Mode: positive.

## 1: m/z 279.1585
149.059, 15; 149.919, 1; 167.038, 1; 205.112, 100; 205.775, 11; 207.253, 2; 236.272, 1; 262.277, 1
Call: Ion formula probably C16H23O4+. A better scan would help confirm this. Some main peaks are unassigned, so the spectrum may be mixed. RT = 5295 s

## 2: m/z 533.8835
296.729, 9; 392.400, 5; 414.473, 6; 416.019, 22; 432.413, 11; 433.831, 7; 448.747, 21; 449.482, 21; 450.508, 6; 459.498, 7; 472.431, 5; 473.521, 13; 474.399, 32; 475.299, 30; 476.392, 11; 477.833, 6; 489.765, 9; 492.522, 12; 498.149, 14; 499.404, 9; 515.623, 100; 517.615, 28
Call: Likely inorganic or metal-containing ion. A better scan would help confirm this. Confidence 0.76. RT = 5299 s

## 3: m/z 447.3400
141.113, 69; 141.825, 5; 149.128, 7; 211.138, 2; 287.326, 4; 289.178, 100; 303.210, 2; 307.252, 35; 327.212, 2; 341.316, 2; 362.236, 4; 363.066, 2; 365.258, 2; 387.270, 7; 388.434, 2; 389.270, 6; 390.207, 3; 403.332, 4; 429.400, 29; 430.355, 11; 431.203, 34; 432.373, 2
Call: Low-mass fragments fit 149.128 C6H17N2O2+, 141.113 C6H13N4+. RT = 5336 s

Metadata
Sample origin: Homo sapiens
Acquired on: LTQ Orbitrap Velos
Study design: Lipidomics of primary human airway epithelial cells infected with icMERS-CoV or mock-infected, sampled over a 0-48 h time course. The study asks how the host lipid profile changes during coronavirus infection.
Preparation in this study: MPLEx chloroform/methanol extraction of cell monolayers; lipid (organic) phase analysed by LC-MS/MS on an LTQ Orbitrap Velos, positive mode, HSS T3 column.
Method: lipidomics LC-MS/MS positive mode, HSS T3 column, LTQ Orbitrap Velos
Time: 36 h
Treatment: icMERS-CoV infection
Material: primary human airway epithelial cells
Data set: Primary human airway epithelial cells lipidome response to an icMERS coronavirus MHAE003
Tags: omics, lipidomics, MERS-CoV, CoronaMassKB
